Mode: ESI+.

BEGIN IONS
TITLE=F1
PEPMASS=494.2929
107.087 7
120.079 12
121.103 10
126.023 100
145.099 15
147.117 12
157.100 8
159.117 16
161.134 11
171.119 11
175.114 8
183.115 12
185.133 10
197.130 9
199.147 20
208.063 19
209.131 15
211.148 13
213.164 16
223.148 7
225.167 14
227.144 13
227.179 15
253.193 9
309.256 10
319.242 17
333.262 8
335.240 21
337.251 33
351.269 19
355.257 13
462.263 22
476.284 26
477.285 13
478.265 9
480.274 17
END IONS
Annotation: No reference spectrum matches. Formula: undetermined. Mass differences fit H2O to 476.284. Low-mass fragments fit 159.117 C12H15+, 147.117 C11H15+. RT = 268 s

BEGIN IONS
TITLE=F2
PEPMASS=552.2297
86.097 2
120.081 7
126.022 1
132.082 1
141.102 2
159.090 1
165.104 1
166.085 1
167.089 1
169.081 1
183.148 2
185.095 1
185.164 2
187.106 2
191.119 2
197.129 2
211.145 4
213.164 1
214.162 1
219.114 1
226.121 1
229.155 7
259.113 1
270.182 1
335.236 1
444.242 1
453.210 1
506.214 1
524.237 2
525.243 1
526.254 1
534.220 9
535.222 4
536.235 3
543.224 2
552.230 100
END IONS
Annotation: Tentative composition C24H34N5O10+. This spectrum alone may not be enough to confirm it. Estimated probability 0.74. RT = 250 s.
Peak assignments: 86.097 C5H12N+ | 132.082 C9H10N+ | 141.102 C7H13N2O+ | 166.085 C7H10N4O+• | 191.119 C11H15N2O+ | 197.129 C10H17N2O2+ | 211.145 C11H19N2O2+ | 213.164 C16H21+ | 219.114 C12H15N2O2+ | 229.155 C11H21N2O3+ | 270.182 C13H24N3O3+ | 453.210 C21H31N3O8+• | 524.237 C23H34N5O9+ (CO lost) | 534.220 C24H32N5O9+ (H2O lost) | 552.230 C24H34N5O10+ (precursor)
Chance of each structure for C24H33N5O10 [M+H]+: CC(NC(=O)C(N)CC(=O)O)C(=O)NC(Cc1ccc(O)cc1)C(=O)N1CCCC1C(=O)NC(CO)C(=O)O (34%) | not listed (66%)

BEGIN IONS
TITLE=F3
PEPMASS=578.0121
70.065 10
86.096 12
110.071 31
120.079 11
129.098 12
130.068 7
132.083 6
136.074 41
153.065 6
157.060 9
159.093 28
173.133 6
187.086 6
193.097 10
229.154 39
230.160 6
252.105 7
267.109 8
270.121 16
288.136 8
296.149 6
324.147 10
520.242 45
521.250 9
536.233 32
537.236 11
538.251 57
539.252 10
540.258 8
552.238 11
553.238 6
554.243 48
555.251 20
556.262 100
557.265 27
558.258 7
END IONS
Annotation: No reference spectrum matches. Formula: undetermined. Low-mass fragments fit 173.133 C13H17+, 110.071 C5H8N3+, 86.096 C5H12N+, 70.065 C4H8N+. RT = 269 s

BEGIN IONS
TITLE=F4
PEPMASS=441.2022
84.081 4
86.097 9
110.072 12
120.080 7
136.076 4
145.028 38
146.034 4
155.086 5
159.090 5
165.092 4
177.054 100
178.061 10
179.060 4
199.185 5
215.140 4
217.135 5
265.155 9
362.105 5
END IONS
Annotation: [M+H]+ of C24H28N2O6, probably Diferuloyl putrescine, COc1cc(C=CC(=O)NCCCCNC(=O)C=Cc2ccc(O)c(OC)c2)ccc1O. Class: Cinnamic acids and derivatives. Estimated probability 0.80. RT = 243 s.
Peak assignments: 84.081 C5H10N+ | 86.097 C5H12N+ | 145.028 C9H5O2+ | 155.086 C12H11+ | 165.092 C10H13O2+ | 177.054 C10H9O3+ feruloyl acylium | 215.140 C10H19N2O3+ | 217.135 C13H17N2O+ | 265.155 C14H21N2O3+ from *NCCCCNC(=O)C=Cc1ccc(O)c(OC)c1
Chance of each structure for C24H28N2O6 [M+H]+: Diferuloyl putrescine, COc1cc(C=CC(=O)NCCCCNC(=O)C=Cc2ccc(O)c(OC)c2)ccc1O (80%) | not listed (20%)

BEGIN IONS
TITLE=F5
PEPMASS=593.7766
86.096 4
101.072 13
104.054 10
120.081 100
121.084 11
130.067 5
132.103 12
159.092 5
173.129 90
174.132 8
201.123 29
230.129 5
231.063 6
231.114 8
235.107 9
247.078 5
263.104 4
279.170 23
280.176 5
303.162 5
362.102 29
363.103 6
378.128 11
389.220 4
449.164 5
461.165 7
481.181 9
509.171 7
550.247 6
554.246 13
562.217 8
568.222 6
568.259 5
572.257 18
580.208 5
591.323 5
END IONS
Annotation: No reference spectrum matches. Formula: undetermined. Low-mass fragments fit 173.129 C8H17N2O2+, 159.092 C10H11N2+, 132.103 C6H14NO2+. RT = 265 s

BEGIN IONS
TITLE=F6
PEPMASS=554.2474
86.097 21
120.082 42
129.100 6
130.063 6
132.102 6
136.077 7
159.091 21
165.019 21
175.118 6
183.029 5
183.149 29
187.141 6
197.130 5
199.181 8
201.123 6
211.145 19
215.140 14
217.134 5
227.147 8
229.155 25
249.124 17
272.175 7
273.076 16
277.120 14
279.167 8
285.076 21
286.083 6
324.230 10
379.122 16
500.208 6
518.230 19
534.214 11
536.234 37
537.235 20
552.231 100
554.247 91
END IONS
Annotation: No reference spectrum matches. Ranked ion formulas (unconfirmed): C30H34F2N3O5+ (82% of fragment height). Low-mass fragments fit 86.097 C5H12N+. RT = 248 s

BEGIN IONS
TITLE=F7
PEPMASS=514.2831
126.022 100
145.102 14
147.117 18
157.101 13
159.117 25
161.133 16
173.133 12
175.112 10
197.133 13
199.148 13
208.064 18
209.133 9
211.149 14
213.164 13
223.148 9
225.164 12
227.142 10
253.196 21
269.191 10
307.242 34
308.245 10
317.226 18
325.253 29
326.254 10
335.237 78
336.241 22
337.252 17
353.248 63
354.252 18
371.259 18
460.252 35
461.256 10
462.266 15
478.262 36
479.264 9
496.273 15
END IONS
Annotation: Tentatively 7-oxo-taurodeoxycholate, CC(CCC(=O)NCCS(=O)(=O)O)C1CCC2C3C(=O)CC4CC(O)CCC4(C)C3CC(O)C12C (C26H43NO7S, [M+H]+). Class: Steroids and steroid derivatives. Estimated probability 0.67. RT = 244 s.
Peak assignments: 126.022 C2H8NO3S+ | 145.102 C11H13+ | 147.117 C11H15+ | 157.101 C12H13+ | 159.117 C12H15+ | 161.133 C12H17+ | 173.133 C13H17+ | 175.112 C12H15O+ | 197.133 C15H17+ | 199.148 C15H19+ | 208.064 C7H14NO4S+ | 209.133 C16H17+ | 211.149 C16H19+ | 213.164 C16H21+ | 223.148 C17H19+ | 225.164 C17H21+ | 253.196 C19H25+ | 269.191 C19H25O+ | 307.242 C23H31+ | 317.226 C24H29+ (C2H15NO7S lost) | 325.253 C23H33O+ (C3H11NO6S lost) | 335.237 C24H31O+ (C2H13NO6S lost) | 337.252 C24H33O+ (C2H11NO6S lost) | 353.248 C24H33O2+ (C2H11NO5S lost) | 371.259 C24H35O3+ (C2H9NO4S lost) | 460.252 C26H38NO4S+ (3 H2O lost) | 478.262 C26H40NO5S+ (2 H2O lost) | 496.273 C26H42NO6S+ (H2O lost)
Chance of each structure for C26H43NO7S [M+H]+: 7-oxo-taurodeoxycholate, CC(CCC(=O)NCCS(=O)(=O)O)C1CCC2C3C(=O)CC4CC(O)CCC4(C)C3CC(O)C12C (67%) | not listed (33%)

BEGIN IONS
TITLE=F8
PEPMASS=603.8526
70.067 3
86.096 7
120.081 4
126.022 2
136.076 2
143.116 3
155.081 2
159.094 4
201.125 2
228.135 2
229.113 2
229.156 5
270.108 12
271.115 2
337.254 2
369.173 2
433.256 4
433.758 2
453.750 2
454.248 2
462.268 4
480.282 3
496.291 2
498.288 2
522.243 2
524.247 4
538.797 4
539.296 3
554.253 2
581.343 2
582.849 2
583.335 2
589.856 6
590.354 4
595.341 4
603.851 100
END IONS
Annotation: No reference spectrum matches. Formula: undetermined. Low-mass fragments fit 86.096 C5H12N+. RT = 241 s

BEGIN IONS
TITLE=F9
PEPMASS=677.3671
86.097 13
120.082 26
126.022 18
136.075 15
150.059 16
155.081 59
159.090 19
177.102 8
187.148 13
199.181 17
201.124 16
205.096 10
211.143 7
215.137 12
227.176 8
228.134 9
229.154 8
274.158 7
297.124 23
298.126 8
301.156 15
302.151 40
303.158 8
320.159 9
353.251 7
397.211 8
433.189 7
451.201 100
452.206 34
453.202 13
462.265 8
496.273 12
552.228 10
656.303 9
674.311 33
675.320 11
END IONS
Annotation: Likely formula C33H52N6O7S ([M+H]+, ion C33H53N6O7S+). Class: Polypeptides. Estimated probability 0.86. RT = 245 s.
Peak assignments: 86.097 C5H12N+ | 126.022 C2H8NO3S+ | 150.059 C5H12NO2S+ | 155.081 C7H11N2O2+ | 177.102 C10H13N2O+ | 187.148 C14H19+ | 199.181 C11H23N2O+ | 201.124 C9H17N2O3+ | 205.096 C9H11N5O+• | 227.176 C12H23N2O2+ | 228.134 C10H18N3O3+ | 229.154 C11H21N2O3+ | 451.201 C21H31N4O5S+ | 453.202 C25H29N2O6+

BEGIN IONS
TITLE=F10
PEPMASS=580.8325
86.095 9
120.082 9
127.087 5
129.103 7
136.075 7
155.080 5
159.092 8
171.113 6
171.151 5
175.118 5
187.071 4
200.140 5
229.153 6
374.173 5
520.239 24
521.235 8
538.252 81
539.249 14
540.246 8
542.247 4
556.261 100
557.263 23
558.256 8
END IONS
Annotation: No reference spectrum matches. Formula: undetermined. Low-mass fragments fit 159.092 C10H11N2+, 127.087 C6H11N2O+. RT = 250 s

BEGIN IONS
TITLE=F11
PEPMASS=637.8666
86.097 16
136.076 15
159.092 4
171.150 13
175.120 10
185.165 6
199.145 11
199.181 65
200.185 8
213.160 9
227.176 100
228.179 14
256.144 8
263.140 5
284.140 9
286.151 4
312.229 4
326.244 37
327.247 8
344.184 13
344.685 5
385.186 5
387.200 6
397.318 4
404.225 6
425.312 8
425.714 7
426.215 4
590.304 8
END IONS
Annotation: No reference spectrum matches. Formula: undetermined. Low-mass fragments fit 171.150 C9H19N2O+, 86.097 C5H12N+. RT = 241 s

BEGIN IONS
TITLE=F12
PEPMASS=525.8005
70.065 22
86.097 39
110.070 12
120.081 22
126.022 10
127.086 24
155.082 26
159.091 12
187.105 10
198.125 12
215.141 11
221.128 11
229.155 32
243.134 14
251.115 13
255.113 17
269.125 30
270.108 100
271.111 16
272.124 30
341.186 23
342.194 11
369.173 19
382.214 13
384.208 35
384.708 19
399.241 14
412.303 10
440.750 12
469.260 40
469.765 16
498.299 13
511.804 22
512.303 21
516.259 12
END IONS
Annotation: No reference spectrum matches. Formula: undetermined. Low-mass fragments fit 159.091 C10H11N2+, 155.082 C7H11N2O2+, 86.097 C5H12N+, 70.065 C4H8N+. RT = 249 s

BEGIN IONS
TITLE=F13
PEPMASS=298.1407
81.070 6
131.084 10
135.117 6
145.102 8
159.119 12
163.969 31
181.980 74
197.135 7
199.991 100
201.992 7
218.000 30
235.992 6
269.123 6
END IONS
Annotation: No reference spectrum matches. Formula: undetermined. Low-mass fragments fit 145.102 C11H13+, 135.117 C10H15+, 81.070 C6H9+. RT = 238 s

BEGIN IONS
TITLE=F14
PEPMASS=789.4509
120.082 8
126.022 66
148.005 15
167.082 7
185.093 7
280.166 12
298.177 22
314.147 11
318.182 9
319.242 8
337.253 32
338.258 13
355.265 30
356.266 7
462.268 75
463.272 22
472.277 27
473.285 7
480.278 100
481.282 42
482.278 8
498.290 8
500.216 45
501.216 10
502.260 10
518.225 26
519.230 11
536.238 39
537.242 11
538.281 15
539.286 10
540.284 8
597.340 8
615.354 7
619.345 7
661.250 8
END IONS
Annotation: Likely formula C38H60N8O10 ([M+H]+, ion C38H61N8O10+). This scan alone may not settle the call. Estimated probability 0.83. RT = 237 s.
Peak assignments: 167.082 C8H11N2O2+ | 185.093 C8H13N2O3+ | 280.166 C14H22N3O3+ | 314.147 C12H20N5O5+ | 318.182 C17H24N3O3+ | 319.242 C24H31+ | 337.253 C24H33O+ | 355.265 C24H35O2+ | 462.268 C18H36N7O7+ | 472.277 C21H38N5O7+ | 480.278 C18H38N7O8+ | 498.290 C18H40N7O9+ | 500.216 C24H30N5O7+ | 518.225 C24H32N5O8+ | 538.281 C31H40NO7+ | 619.345 C30H47N6O8+ (C8H14N2O2 lost)

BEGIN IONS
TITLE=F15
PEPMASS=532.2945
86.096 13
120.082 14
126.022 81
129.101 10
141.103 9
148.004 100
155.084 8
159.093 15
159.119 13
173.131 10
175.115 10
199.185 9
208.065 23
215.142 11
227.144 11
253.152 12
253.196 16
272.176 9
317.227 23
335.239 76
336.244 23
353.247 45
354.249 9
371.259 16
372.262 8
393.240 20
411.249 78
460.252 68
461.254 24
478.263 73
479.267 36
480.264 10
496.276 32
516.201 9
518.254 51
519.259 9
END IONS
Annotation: Tentative composition C26H46NO8S+. Estimated probability 0.57. RT = 245 s.
Peak assignments: 86.096 C5H12N+ | 126.022 C2H8NO3S+ | 175.115 C9H19OS+ | 208.065 C7H14NO4S+ | 227.144 C16H19O+ | 253.196 C19H25+ | 317.227 C24H29+ | 335.239 C24H31O+ (C2H15NO7S lost) | 353.247 C24H33O2+ (C2H13NO6S lost) | 371.259 C24H35O3+ (C2H11NO5S lost) | 460.252 C26H38NO4S+ (H8O4 lost) | 478.263 C26H40NO5S+ (3 H2O lost) | 480.264 C22H42NO8S+ (C4H4 lost) | 496.276 C26H42NO6S+ (2 H2O lost)

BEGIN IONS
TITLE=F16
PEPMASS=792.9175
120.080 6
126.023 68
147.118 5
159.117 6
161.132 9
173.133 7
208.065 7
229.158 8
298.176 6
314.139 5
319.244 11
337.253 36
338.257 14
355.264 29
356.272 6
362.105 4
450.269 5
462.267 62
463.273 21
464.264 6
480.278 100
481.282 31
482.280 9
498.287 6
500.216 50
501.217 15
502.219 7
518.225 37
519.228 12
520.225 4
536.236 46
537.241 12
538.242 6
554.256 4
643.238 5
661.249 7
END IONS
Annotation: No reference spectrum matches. Formula: undetermined. Low-mass fragments fit 173.133 C13H17+, 161.132 C12H17+, 159.117 C12H15+. RT = 237 s

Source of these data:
Species: Mus musculus
Instrument: impact
Sample: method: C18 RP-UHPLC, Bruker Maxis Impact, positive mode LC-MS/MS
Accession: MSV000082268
